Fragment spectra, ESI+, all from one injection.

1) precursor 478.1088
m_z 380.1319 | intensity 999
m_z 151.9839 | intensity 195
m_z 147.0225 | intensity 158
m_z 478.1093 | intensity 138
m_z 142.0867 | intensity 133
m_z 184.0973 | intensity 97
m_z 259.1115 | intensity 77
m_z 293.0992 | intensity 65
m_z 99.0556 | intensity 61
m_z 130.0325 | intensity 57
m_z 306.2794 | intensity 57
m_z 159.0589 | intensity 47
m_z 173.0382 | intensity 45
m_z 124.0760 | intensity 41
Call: Mass differences fit H3PO4 to 380.1319. By mass alone: 142.0867 C7H12NO2+, 99.0556 C4H7N2O+. No formula scored well. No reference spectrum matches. Retention time: 9.7 min.

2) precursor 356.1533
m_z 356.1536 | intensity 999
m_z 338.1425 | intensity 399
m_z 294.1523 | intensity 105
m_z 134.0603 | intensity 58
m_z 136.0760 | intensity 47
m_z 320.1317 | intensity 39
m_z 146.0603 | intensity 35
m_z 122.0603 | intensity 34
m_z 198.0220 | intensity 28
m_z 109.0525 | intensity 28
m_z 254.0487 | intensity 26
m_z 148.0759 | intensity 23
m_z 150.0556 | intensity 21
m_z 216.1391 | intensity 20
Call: Mass differences fit H2O to 338.1425. Ranked ion formulas (unconfirmed): C17H26NO5S+ (100% of fragment height). Top candidate: [M+H]+ of C17H25NO5S. If C17H26NO5S+: assigned ions: 338.1425 C17H24NO4S+, 320.1317 C17H22NO3S+, 294.1523 C16H24NO2S+, 254.0487 C11H12NO4S+, 216.1391 C14H18NO+, 198.0220 C8H8NO3S+, 150.0556 C8H8NO2+, 148.0759 C9H10NO+, 146.0603 C9H8NO+, 136.0760 C8H10NO+, 134.0603 C8H8NO+, 122.0603 C7H8NO+. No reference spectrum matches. Retention time: 9.7 min.

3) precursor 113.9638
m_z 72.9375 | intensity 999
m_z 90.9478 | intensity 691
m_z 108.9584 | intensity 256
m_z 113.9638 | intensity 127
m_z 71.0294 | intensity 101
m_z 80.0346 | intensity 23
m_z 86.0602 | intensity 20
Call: Likely iron adduct ion: FeC2H4NO+. Retention time: 9.9 min.

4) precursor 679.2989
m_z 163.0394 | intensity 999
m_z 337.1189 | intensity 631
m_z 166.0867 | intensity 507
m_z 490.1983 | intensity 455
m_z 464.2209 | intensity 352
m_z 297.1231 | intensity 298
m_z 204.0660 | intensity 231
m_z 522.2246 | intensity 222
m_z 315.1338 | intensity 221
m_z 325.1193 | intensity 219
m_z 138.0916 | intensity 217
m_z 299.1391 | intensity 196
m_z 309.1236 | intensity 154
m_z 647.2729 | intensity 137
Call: [M+H]+ of C35H42N4O10; best candidate, uncertain: Hv-NCC-1, COC(=O)C1C(=O)c2c([nH]c(Cc3[nH]c(C=O)c(C)c3CCO)c2C)C1c1[nH]c(CC2NC(=O)C(C(O)CO)=C2C)c(C)c1CCC(=O)O. Likely class: Tetrapyrroles and derivatives. Retention time: 8.6 min.
Assigned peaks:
  138.0916 C8H12NO+
  163.0394 C9H7O3+
  166.0867 C9H12NO2+
  204.0660 C11H10NO3+
  297.1231 C17H17N2O3+
  299.1391 C17H19N2O3+
  309.1236 C18H17N2O3+
  315.1338 C17H19N2O4+
  325.1193 C18H17N2O4+
  337.1189 C19H17N2O4+
  490.1983 C27H28N3O6+ (C8H15NO4 lost)
  522.2246 C28H32N3O7+ (C7H11NO3 lost)
  647.2729 C34H39N4O9+ (CH4O lost)
Chance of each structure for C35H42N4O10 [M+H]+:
  Hv-NCC-1, COC(=O)C1C(=O)c2c([nH]c(Cc3[nH]c(C=O)c(C)c3CCO)c2C)C1c1[nH]c(CC2NC(=O)C(C(O)CO)=C2C)c(C)c1CCC(=O)O: 58%
  none of these: 42%

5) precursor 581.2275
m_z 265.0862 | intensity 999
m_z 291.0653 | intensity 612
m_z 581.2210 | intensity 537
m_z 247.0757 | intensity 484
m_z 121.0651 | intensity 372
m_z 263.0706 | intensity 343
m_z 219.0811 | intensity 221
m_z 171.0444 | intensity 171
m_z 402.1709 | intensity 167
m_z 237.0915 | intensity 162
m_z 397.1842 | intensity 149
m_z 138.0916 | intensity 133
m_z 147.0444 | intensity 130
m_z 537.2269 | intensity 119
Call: Ranked ion formulas (unconfirmed): C32H32F3N2O5+ (100% of fragment height); C34H33N2O7+ (100% of fragment height). Top candidate: [M+H]+ of C32H31F3N2O5. If C32H32F3N2O5+: fragment formulas: 171.0444 C11H7O2+, 147.0444 C9H7O2+, 138.0916 C8H12NO+, 121.0651 C8H9O+. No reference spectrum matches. Retention time: 9.5 min.

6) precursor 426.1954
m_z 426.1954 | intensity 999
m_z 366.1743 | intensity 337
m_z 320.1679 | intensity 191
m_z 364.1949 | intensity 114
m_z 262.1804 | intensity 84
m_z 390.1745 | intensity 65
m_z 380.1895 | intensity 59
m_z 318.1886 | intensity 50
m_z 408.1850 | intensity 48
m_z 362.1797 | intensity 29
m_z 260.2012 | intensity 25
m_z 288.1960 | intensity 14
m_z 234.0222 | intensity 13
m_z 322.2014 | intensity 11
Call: Mass differences fit H2O to 408.1850, 2 H2O to 390.1745, CH2O2 to 380.1895, C2H4O2 to 366.1743. Ranked ion formulas (unconfirmed): C21H32NO6S+ (100% of fragment height). Top candidate: [M+H]+ of C21H31NO6S. If C21H32NO6S+: fragments: 408.1850 C21H30NO5S+, 390.1745 C21H28NO4S+, 380.1895 C20H30NO4S+, 366.1743 C19H28NO4S+, 364.1949 C20H30NO3S+, 362.1797 C20H28NO3S+, 320.1679 C18H26NO2S+, 318.1886 C19H28NOS+, 288.1960 C18H26NO2+, 262.1804 C16H24NO2+, 260.2012 C17H26NO+. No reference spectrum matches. Retention time: 8.9 min.

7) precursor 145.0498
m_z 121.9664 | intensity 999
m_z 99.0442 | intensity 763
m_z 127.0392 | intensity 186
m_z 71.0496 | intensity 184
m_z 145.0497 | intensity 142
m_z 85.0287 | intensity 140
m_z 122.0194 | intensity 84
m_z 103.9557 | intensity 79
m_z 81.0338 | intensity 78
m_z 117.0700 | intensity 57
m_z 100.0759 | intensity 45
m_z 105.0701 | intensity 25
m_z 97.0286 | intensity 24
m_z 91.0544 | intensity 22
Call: Ion formula C6H9O4+; adduct and structure open. Retention time: 9.6 min.
Assigned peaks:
  71.0496 C4H7O+ (C2H2O3 lost)
  81.0338 C5H5O+ (CH2O2 + H2O lost)
  85.0287 C4H5O2+ (C2H4O2 lost)
  99.0442 C5H7O2+ (CH2O2 lost)
  127.0392 C6H7O3+ (H2O lost)
  145.0497 C6H9O4+ (precursor)

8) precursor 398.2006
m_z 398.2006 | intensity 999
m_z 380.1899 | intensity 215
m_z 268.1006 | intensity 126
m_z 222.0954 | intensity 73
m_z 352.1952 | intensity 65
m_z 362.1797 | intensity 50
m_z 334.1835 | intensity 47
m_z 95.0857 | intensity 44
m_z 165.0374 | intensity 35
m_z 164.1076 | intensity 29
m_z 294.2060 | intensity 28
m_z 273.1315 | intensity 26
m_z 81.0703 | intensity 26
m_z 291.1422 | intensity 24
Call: C20H32NO5S+; most likely C20H31NO5S as [M+H]+. No structure assigned. Retention time: 8.7 min.
Assigned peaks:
  81.0703 C6H9+
  95.0857 C7H11+
  164.1076 C10H14NO+
  165.0374 C9H9OS+
  222.0954 C12H16NOS+ (C8H16O4 lost)
  268.1006 C13H18NO3S+ (C7H14O2 lost)
  273.1315 C17H21OS+ (C3H11NO4 lost)
  291.1422 C17H23O2S+ (C3H9NO3 lost)
  294.2060 C17H28NO3+ (C3H4O2S lost)
  334.1835 C19H28NO2S+ (CH2O2 + H2O lost)
  352.1952 C19H30NO3S+ (CH2O2 lost)
  362.1797 C20H28NO3S+ (2 H2O lost)
  380.1899 C20H30NO4S+ (H2O lost)
  398.2006 C20H32NO5S+ (precursor)

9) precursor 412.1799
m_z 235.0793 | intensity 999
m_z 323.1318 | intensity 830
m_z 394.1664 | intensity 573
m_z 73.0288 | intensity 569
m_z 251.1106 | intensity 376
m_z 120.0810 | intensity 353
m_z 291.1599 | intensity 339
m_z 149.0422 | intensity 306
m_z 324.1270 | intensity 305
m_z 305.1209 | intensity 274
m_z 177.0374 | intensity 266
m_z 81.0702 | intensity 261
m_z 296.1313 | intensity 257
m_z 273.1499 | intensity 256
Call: By mass alone: 120.0810 C8H10N+, 81.0702 C6H9+, 73.0288 C3H5O2+. No formula scored well. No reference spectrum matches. Retention time: 8.5 min.

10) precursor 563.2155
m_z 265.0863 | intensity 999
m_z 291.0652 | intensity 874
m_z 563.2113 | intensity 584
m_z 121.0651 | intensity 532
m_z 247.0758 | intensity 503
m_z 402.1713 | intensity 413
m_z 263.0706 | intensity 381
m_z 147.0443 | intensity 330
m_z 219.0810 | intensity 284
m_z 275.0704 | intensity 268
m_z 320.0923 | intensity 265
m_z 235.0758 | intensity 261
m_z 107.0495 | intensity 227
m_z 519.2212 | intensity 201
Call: By mass alone: 121.0651 C8H9O+, 107.0495 C7H7O+. No formula scored well. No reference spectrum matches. Retention time: 9.5 min.

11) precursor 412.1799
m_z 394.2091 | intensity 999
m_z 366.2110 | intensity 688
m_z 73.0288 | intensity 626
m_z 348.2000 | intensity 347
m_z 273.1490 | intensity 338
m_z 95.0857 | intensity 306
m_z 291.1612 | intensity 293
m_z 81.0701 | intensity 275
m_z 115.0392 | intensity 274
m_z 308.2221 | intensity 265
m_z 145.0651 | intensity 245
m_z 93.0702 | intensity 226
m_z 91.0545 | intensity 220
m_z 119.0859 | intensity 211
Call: By mass alone: 119.0859 C9H11+, 115.0392 C5H7O3+, 95.0857 C7H11+, 93.0702 C7H9+, 91.0545 C7H7+, 81.0701 C6H9+, 73.0288 C3H5O2+. No formula scored well. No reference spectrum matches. Retention time: 8.9 min.

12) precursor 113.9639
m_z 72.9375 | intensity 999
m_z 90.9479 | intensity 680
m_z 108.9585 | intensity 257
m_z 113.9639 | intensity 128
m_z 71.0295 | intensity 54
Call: Likely iron adduct ion: FeC2H4NO+. Retention time: 9.6 min.

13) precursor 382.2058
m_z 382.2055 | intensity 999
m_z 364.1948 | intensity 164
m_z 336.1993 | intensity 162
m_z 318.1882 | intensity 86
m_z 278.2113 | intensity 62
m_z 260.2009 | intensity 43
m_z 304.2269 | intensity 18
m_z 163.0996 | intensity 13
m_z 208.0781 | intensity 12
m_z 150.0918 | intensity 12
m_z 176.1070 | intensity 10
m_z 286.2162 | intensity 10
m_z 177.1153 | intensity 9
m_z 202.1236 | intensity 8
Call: Ion formula probably C20H32NO4S+. Retention time: 9.2 min.
Assigned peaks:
  150.0918 C9H12NO+
  176.1070 C11H14NO+
  202.1236 C13H16NO+ (C7H16O3S lost)
  260.2009 C17H26NO+ (C3H6O3S lost)
  278.2113 C17H28NO2+ (C3H4O2S lost)
  286.2162 C19H28NO+ (CH4O3S lost)
  304.2269 C19H30NO2+ (CH2O2S lost)
  318.1882 C19H28NOS+ (CH2O2 + H2O lost)
  336.1993 C19H30NO2S+ (CH2O2 lost)
  364.1948 C20H30NO3S+ (H2O lost)
  382.2055 C20H32NO4S+ (precursor)

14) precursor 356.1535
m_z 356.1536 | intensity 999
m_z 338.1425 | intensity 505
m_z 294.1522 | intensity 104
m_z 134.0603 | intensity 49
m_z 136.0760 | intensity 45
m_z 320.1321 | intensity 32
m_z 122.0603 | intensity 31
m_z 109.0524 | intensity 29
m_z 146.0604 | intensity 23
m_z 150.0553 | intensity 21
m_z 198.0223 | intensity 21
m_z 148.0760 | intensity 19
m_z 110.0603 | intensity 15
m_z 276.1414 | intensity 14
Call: Mass differences fit H2O to 338.1425. Ranked ion formulas (unconfirmed): C17H26NO5S+ (100% of fragment height). Top candidate: [M+H]+ of C17H25NO5S. If C17H26NO5S+: assigned ions: 338.1425 C17H24NO4S+, 320.1321 C17H22NO3S+, 294.1522 C16H24NO2S+, 198.0223 C8H8NO3S+, 150.0553 C8H8NO2+, 146.0604 C9H8NO+, 136.0760 C8H10NO+, 134.0603 C8H8NO+, 122.0603 C7H8NO+. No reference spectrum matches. Retention time: 9.3 min.

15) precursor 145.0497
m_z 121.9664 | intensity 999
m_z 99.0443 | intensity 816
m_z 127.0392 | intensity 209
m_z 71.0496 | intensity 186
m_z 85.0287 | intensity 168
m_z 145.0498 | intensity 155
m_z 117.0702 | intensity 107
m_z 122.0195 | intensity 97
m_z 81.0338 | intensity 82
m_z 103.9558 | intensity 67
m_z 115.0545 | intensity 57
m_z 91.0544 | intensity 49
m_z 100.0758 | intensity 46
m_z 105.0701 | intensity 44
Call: Ion formula C6H9O4+; adduct and structure open. This scan alone may not settle the call. Retention time: 9.5 min.
Assigned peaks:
  71.0496 C4H7O+ (C2H2O3 lost)
  81.0338 C5H5O+ (CH2O2 + H2O lost)
  85.0287 C4H5O2+ (C2H4O2 lost)
  99.0443 C5H7O2+ (CH2O2 lost)
  127.0392 C6H7O3+ (H2O lost)
  145.0498 C6H9O4+ (precursor)

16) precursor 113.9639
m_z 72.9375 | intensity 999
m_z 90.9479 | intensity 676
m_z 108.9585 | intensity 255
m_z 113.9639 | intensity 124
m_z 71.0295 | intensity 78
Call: Likely iron adduct ion: FeC2H4NO+. Retention time: 9.8 min.

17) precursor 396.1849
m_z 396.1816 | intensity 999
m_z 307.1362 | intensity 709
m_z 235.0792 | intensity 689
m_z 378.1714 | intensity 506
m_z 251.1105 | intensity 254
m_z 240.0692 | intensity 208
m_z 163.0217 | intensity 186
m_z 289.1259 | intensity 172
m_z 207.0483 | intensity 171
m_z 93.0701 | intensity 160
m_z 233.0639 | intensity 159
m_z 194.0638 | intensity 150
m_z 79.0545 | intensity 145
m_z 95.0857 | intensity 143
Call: By mass alone: 95.0857 C7H11+, 93.0701 C7H9+, 79.0545 C6H7+. No formula scored well. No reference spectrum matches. Retention time: 8.7 min.

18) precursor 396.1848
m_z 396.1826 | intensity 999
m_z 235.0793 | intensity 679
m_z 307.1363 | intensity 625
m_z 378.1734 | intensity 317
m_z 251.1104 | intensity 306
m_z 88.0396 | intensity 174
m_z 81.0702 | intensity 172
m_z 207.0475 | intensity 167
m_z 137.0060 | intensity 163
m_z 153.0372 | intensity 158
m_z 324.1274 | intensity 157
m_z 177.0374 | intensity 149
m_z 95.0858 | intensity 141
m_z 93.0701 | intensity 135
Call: Ion formula probably C20H30NO5S+. Retention time: 9.0 min.
Assigned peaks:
  81.0702 C6H9+
  88.0396 C3H6NO2+
  93.0701 C7H9+
  95.0858 C7H11+
  137.0060 C7H5OS+
  153.0372 C8H9OS+
  177.0374 C10H9OS+
  207.0475 C11H11O2S+ (C9H19NO3 lost)
  235.0793 C13H15O2S+ (C7H15NO3 lost)
  251.1104 C14H19O2S+ (C6H11NO3 lost)
  307.1363 C17H23O3S+ (C3H7NO2 lost)
  324.1274 C16H22NO4S+ (C4H8O lost)
  378.1734 C20H28NO4S+ (H2O lost)
  396.1826 C20H30NO5S+ (precursor)

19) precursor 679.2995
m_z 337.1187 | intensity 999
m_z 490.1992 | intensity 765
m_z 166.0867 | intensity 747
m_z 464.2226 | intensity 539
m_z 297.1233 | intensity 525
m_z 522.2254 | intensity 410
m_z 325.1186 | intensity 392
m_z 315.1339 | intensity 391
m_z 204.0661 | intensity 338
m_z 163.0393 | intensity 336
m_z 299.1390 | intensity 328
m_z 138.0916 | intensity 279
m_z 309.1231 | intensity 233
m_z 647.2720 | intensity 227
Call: [M+H]+ of C35H42N4O10; best candidate, uncertain: Hv-NCC-1, COC(=O)C1C(=O)c2c([nH]c(Cc3[nH]c(C=O)c(C)c3CCO)c2C)C1c1[nH]c(CC2NC(=O)C(C(O)CO)=C2C)c(C)c1CCC(=O)O. Retention time: 9.1 min.
Assigned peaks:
  138.0916 C8H12NO+
  163.0393 C9H7O3+
  166.0867 C9H12NO2+
  204.0661 C11H10NO3+
  297.1233 C17H17N2O3+
  299.1390 C17H19N2O3+
  309.1231 C18H17N2O3+
  315.1339 C17H19N2O4+
  325.1186 C18H17N2O4+
  337.1187 C19H17N2O4+
  490.1992 C27H28N3O6+ (C8H15NO4 lost)
  522.2254 C28H32N3O7+ (C7H11NO3 lost)
  647.2720 C34H39N4O9+ (CH4O lost)
Chance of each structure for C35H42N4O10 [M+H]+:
  Hv-NCC-1, COC(=O)C1C(=O)c2c([nH]c(Cc3[nH]c(C=O)c(C)c3CCO)c2C)C1c1[nH]c(CC2NC(=O)C(C(O)CO)=C2C)c(C)c1CCC(=O)O: 58%
  none of these: 42%

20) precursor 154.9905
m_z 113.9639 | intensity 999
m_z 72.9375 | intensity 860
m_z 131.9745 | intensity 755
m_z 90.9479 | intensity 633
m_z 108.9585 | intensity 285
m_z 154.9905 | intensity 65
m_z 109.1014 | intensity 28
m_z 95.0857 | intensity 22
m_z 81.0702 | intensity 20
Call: Reads as inorganic or metal-containing ion. Retention time: 9.8 min.

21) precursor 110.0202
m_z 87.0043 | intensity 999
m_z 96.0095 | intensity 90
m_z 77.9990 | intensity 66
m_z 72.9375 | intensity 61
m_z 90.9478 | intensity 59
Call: Likely magnesium adduct ion: MgC2H4N3O+. Retention time: 9.6 min.

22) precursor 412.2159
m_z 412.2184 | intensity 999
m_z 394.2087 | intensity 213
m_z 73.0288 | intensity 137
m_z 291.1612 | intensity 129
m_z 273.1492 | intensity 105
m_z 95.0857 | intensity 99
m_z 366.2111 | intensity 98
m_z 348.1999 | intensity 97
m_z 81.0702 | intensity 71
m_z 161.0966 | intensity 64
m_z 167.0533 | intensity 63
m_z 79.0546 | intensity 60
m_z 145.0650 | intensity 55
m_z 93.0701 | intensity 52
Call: Ion formula probably C21H34NO5S+. Retention time: 8.8 min.
Assigned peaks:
  73.0288 C3H5O2+
  79.0546 C6H7+
  81.0702 C6H9+
  93.0701 C7H9+
  95.0857 C7H11+
  145.0650 C10H9O+
  161.0966 C11H13O+
  167.0533 C9H11OS+
  273.1492 C17H21O3+ (C4H13NO2S lost)
  291.1612 C17H23O4+ (C4H11NOS lost)
  348.1999 C20H30NO2S+ (CH2O2 + H2O lost)
  366.2111 C20H32NO3S+ (CH2O2 lost)
  412.2184 C21H34NO5S+ (precursor)

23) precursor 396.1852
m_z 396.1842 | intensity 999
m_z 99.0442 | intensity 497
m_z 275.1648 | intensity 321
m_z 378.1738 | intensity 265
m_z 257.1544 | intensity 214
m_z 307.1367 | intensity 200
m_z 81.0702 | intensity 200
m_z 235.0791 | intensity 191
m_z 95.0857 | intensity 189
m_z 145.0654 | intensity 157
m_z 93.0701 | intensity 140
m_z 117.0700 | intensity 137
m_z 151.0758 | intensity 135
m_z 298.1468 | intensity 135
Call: [M+H]+ of C20H29NO5S; a weak lead is latrunculin B, CC1=CC(=O)OC2CC(CCC(C)C=CCC1)OC(O)(C1CSC(=O)N1)C2 or something close to it. Retention time: 9.4 min.
Assigned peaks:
  81.0702 C6H9+
  93.0701 C7H9+
  95.0857 C7H11+
  99.0442 C5H7O2+
  117.0700 C9H9+
  145.0654 C10H9O+
  151.0758 C9H11O2+
  235.0791 C13H15O2S+ (C7H15NO3 lost)
  257.1544 C17H21O2+ (C3H9NO3S lost)
  275.1648 C17H23O3+ (C3H7NO2S lost)
  298.1468 C15H24NO3S+ (C5H6O2 lost)
  307.1367 C17H23O3S+ (C3H7NO2 lost)
  378.1738 C20H28NO4S+ (H2O lost)
  396.1842 C20H30NO5S+ (precursor)
Chance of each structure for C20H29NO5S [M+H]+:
  latrunculin B, CC1=CC(=O)OC2CC(CCC(C)C=CCC1)OC(O)(C1CSC(=O)N1)C2: 45%
  COC1(C2CSC(=O)N2)CC2CC(CCCC=CCCC(C)=CC(=O)O2)O1: 4%
  CC1C=CCCC(C)CC(=O)OC2CC(C=C1)OC(O)(C1CSC(=O)N1)C2: 4%
  none of these: 47%

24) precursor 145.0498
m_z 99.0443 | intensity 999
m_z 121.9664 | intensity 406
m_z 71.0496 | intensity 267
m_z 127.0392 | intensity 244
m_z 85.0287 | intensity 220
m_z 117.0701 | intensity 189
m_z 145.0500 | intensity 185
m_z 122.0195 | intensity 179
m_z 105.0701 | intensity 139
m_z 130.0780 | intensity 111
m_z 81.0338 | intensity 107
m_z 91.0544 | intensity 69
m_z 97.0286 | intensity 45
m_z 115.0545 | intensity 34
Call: Ion formula C6H9O4+; adduct and structure open. This scan alone may not settle the call. Retention time: 8.9 min.
Assigned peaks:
  71.0496 C4H7O+ (C2H2O3 lost)
  81.0338 C5H5O+ (CH2O2 + H2O lost)
  85.0287 C4H5O2+ (C2H4O2 lost)
  97.0286 C5H5O2+ (CH4O2 lost)
  99.0443 C5H7O2+ (CH2O2 lost)
  127.0392 C6H7O3+ (H2O lost)
  145.0500 C6H9O4+ (precursor)

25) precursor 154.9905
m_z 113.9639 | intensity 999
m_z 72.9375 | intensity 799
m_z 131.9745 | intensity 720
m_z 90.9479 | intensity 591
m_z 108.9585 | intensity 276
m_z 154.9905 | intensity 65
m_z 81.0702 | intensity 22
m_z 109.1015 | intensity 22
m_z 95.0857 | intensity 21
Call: Reads as inorganic or metal-containing ion. Retention time: 9.6 min.

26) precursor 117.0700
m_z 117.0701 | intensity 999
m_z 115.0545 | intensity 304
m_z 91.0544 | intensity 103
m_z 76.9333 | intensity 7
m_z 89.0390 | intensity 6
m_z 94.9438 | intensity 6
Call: Ion formula C9H9+; adduct and structure open. Retention time: 9.9 min.

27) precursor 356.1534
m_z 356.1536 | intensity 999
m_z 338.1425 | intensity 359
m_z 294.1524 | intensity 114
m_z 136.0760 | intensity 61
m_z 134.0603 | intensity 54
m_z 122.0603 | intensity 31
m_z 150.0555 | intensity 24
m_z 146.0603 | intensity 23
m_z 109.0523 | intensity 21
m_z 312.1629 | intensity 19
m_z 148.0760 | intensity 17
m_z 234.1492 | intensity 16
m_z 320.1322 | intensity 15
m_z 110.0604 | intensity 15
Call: Mass differences fit H2O to 338.1425. Ranked ion formulas (unconfirmed): C17H26NO5S+ (100% of fragment height). Top candidate: [M+H]+ of C17H25NO5S. If C17H26NO5S+: main product ions: 338.1425 C17H24NO4S+, 320.1322 C17H22NO3S+, 312.1629 C16H26NO3S+, 294.1524 C16H24NO2S+, 234.1492 C14H20NO2+, 150.0555 C8H8NO2+, 148.0760 C9H10NO+, 146.0603 C9H8NO+, 136.0760 C8H10NO+, 134.0603 C8H8NO+, 122.0603 C7H8NO+, 110.0604 C6H8NO+. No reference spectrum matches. Retention time: 9.4 min.

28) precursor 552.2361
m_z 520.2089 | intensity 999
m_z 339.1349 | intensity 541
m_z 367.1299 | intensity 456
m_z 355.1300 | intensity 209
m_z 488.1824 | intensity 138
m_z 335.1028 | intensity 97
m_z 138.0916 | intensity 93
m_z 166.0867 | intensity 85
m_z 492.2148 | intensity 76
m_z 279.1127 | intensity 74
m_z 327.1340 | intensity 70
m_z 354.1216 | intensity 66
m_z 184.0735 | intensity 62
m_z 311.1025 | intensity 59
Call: C29H34N3O8+; most likely C29H33N3O8 as [M+H]+. No structure assigned. Retention time: 9.2 min.
Assigned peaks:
  138.0916 C8H12NO+
  166.0867 C9H12NO2+
  279.1127 C17H15N2O2+
  311.1025 C17H15N2O4+
  327.1340 C18H19N2O4+
  335.1028 C19H15N2O4+
  339.1349 C19H19N2O4+
  355.1300 C19H19N2O5+ (C10H15NO3 lost)
  367.1299 C20H19N2O5+ (C9H15NO3 lost)
  488.1824 C27H26N3O6+ (C2H8O2 lost)
  492.2148 C27H30N3O6+ (C2H4O2 lost)
  520.2089 C28H30N3O7+ (CH4O lost)

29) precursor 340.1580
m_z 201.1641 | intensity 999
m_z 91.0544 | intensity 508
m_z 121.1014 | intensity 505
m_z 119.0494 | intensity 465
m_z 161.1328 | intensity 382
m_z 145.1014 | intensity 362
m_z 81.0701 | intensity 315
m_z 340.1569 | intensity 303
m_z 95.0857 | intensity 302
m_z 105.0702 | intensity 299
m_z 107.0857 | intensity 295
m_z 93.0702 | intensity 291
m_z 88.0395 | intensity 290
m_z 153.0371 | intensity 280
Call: Ion formula probably C17H26NO4S+. Retention time: 8.6 min.
Assigned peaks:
  81.0701 C6H9+
  88.0395 C3H6NO2+
  91.0544 C7H7+
  93.0702 C7H9+
  95.0857 C7H11+
  105.0702 C8H9+
  107.0857 C8H11+
  119.0494 C8H7O+
  121.1014 C9H13+
  145.1014 C11H13+ (C6H13NO4S lost)
  153.0371 C8H9OS+ (C9H17NO3 lost)
  161.1328 C12H17+ (C5H9NO4S lost)
  201.1641 C15H21+ (C2H5NO4S lost)
  340.1569 C17H26NO4S+ (precursor)

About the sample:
Organism: Solanum lycopersicum
Mass spectrometer: Q Exactive
Material: Mesocarp
Method: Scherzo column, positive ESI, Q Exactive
Extract: methanol-water (1:1)
Title: Tomato Endophyte Positive Mode
Keywords: Tomato, Endophyte
Repository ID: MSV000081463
